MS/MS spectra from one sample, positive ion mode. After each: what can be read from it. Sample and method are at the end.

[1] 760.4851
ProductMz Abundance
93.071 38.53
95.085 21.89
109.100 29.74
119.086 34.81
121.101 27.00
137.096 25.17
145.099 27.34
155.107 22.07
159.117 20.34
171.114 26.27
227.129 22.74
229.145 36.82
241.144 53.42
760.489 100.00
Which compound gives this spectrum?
Fragments with one fitting formula: 159.117 C12H15+, 137.096 C9H13O+, 109.100 C8H13+, 95.085 C7H11+. Formula: undetermined. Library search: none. It comes off at 7.7 min.

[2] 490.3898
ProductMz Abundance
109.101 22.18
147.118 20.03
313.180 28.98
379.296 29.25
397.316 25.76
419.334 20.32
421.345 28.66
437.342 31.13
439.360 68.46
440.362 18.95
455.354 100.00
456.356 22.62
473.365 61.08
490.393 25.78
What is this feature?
Ion formula C30H52NO4+; adduct and structure open. A better scan would help confirm this. It comes off at 8.0 min.

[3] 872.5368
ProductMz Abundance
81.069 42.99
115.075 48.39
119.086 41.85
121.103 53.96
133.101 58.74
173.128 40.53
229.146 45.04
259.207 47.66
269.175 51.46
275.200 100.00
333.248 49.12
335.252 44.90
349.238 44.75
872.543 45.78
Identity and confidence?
Ion formula probably C45H78NO15+. It comes off at 8.2 min.

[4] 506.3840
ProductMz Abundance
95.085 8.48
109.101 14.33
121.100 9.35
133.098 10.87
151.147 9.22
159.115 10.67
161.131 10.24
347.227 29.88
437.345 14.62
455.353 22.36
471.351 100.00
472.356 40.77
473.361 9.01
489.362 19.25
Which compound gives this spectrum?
C30H52NO5+; most likely C30H48O5 as [M+NH4]+. No structure assigned. It comes off at 7.8 min.

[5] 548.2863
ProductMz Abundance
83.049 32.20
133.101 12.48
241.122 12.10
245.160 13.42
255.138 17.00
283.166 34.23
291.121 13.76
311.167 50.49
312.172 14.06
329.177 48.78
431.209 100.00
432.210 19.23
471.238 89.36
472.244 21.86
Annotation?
Fragments with one fitting formula: 83.049 C5H7O+. Formula: undetermined. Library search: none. It comes off at 8.0 min.

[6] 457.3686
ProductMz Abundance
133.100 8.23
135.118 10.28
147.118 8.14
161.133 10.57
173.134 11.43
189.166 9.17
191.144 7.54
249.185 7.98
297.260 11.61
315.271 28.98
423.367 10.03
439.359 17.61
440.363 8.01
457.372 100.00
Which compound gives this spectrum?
Formula: undetermined. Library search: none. It comes off at 7.7 min.

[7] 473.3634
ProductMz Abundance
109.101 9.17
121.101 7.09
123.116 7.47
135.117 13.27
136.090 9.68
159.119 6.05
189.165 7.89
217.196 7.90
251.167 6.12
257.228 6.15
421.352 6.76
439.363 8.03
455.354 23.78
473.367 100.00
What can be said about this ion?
Fragments with one fitting formula: 109.101 C8H13+. Formula: undetermined. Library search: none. It comes off at 7.7 min.

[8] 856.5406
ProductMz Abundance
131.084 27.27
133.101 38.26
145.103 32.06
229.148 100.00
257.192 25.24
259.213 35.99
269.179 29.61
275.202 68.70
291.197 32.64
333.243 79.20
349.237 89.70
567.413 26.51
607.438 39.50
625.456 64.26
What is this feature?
Formula: undetermined. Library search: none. It comes off at 7.9 min.

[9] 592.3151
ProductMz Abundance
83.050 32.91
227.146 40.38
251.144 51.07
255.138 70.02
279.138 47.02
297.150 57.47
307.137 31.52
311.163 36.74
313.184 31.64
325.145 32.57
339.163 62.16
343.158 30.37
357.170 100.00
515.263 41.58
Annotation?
Ion formula probably C31H46NO10+. A better scan would help confirm this. It comes off at 7.6 min.
Peaks: m/z 255.138 C17H19O2+; m/z 279.138 C19H19O2+; m/z 297.150 C22H19N+•; m/z 307.137 C13H23O8+; m/z 311.163 C20H23O3+; m/z 313.184 C13H29O8+; m/z 325.145 C23H19NO+•; m/z 339.163 C14H27O9+; m/z 343.158 C13H27O10+; m/z 357.170 C21H25O5+; m/z 515.263 C29H39O8+

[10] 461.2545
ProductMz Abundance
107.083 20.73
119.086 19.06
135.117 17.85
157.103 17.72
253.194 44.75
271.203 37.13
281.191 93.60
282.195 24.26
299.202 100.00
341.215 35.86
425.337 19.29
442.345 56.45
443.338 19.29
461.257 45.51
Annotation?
Ion formula probably C26H37O7+. It comes off at 7.9 min.

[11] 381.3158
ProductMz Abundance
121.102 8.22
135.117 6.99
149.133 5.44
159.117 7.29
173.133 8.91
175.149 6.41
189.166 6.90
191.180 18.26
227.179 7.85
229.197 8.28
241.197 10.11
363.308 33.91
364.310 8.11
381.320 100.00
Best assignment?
Fragments with one fitting formula: 173.133 C13H17+, 159.117 C12H15+, 135.117 C10H15+. Formula: undetermined. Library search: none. It comes off at 7.5 min.

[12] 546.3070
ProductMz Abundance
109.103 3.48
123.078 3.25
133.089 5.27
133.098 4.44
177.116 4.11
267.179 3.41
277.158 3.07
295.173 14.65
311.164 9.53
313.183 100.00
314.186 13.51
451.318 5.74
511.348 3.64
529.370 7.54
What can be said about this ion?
Ion formula probably C30H44NO8+. It comes off at 8.0 min.

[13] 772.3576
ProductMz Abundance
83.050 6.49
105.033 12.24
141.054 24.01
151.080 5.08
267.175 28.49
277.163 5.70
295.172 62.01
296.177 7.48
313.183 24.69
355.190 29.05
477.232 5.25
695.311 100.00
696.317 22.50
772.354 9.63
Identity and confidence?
Ion formula probably C40H54NO14+. It comes off at 7.9 min.
Peaks: m/z 105.033 C7H5O+; m/z 141.054 C7H9O3+; m/z 277.163 C13H25O6+; m/z 313.183 C13H29O8+; m/z 355.190 C22H27O4+; m/z 477.232 C22H37O11+; m/z 695.311 C34H49NO14+•; m/z 772.354 precursor

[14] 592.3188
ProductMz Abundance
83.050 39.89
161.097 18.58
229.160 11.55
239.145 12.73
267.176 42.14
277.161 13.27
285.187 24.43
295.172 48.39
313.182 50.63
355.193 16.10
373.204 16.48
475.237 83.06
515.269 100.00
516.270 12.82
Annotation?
Formula: undetermined. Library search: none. It comes off at 8.1 min.

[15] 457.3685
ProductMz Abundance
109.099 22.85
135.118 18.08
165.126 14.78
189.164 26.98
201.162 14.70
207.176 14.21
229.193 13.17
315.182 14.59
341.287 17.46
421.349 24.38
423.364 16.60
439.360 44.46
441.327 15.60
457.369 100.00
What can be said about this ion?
Ion formula C30H49O3+; adduct and structure open. It comes off at 8.0 min.

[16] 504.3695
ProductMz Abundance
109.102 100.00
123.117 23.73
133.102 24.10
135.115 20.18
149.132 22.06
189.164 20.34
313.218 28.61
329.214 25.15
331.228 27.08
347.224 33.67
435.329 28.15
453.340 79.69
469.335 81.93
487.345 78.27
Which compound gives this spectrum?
Ion formula C30H50NO5+; adduct and structure open. A better scan would help confirm this. It comes off at 7.7 min.

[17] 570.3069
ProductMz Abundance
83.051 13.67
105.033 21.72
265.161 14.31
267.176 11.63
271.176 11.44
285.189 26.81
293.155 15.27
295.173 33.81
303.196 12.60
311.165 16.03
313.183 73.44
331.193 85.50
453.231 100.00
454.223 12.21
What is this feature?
Ion formula C32H44NO8+; adduct and structure open. It comes off at 7.6 min.
Peaks: m/z 105.033 C7H5O+; m/z 303.196 C19H27O3+; m/z 311.165 C23H21N+•; m/z 313.183 C23H23N+•; m/z 331.193 C23H25NO+•; m/z 454.223 C26H32NO6+

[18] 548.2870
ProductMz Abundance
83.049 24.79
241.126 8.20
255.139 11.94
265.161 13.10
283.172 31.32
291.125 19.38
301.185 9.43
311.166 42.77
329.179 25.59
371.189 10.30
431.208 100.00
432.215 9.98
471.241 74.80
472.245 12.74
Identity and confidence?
Fragments with one fitting formula: 83.049 C5H7O+. Formula: undetermined. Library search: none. It comes off at 7.6 min.

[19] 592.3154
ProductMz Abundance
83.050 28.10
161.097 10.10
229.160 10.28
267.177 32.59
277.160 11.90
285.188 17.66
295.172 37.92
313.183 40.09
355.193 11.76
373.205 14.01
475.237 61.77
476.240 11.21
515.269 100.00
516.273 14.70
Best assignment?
Ion formula C31H46NO10+; adduct and structure open. It comes off at 7.9 min.

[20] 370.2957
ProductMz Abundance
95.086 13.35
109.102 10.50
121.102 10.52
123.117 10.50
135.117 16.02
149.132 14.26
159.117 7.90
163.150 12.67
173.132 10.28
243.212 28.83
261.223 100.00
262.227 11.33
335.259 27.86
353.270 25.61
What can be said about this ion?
Ion formula C21H40NO4+; adduct and structure open. A better scan would help confirm this. It comes off at 7.8 min.

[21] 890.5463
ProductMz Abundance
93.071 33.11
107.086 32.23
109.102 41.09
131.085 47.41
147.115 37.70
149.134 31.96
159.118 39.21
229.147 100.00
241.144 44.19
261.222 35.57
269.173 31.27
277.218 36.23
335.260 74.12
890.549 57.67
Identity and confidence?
Fragments with one fitting formula: 131.085 C10H11+, 107.086 C8H11+. Formula: undetermined. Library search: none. It comes off at 7.8 min.

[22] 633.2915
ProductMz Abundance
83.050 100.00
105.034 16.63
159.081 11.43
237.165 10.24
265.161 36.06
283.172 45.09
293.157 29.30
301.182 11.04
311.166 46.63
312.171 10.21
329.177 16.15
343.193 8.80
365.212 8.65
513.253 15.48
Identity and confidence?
Ion formula probably C36H42NO9+. The selected precursor is its M+1 isotope peak. It comes off at 7.6 min.

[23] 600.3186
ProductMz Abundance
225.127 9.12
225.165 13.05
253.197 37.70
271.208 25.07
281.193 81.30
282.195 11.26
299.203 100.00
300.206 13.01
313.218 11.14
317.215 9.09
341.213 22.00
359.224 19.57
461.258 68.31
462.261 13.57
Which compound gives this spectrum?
Candidate ion formulas, none certain: C28H51NNaO9S+ 0.21. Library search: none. It comes off at 7.9 min.

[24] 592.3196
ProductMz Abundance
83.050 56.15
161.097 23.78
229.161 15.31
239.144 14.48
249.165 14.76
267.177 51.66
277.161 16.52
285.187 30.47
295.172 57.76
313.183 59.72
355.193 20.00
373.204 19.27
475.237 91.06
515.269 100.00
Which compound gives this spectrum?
Formula: undetermined. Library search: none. It comes off at 8.1 min.

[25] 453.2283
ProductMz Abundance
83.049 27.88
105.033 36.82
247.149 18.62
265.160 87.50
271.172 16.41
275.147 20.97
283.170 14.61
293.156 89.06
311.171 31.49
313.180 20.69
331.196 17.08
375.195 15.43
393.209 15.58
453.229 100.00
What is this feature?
Fragments with one fitting formula: 83.049 C5H7O+. Formula: undetermined. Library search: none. It comes off at 7.8 min.

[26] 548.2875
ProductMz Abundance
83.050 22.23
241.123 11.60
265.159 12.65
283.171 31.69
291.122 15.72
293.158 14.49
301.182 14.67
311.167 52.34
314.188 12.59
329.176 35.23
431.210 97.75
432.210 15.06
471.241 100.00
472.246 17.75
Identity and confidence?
Formula: undetermined. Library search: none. It comes off at 7.7 min.

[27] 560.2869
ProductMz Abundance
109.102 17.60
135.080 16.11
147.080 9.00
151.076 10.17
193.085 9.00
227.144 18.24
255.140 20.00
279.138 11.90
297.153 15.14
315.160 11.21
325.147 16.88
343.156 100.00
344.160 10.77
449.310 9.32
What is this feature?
C30H42NO9+; most likely C30H38O9 as [M+NH4]+. No structure assigned. It comes off at 8.1 min.

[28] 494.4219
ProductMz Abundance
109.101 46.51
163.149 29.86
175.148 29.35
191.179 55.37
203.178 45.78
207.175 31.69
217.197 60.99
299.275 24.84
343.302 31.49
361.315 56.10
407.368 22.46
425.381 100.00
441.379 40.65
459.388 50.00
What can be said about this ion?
Fragments with one fitting formula: 109.101 C8H13+. Formula: undetermined. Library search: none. It comes off at 7.9 min.

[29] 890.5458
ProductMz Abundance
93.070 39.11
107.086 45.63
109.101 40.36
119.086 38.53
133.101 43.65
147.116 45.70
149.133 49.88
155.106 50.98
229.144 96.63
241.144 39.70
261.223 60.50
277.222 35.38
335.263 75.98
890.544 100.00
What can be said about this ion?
Fragments with one fitting formula: 155.106 C9H15O2+, 147.116 C11H15+, 109.101 C8H13+, 93.070 C7H9+. Formula: undetermined. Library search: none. It comes off at 7.7 min.

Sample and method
Sample origin: Euphorbia segetalis
Mass spectrometer: Maxis II q-TOF
Preparation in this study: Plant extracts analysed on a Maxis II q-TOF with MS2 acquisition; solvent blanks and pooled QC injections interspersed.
Title: Various plant parts
Repository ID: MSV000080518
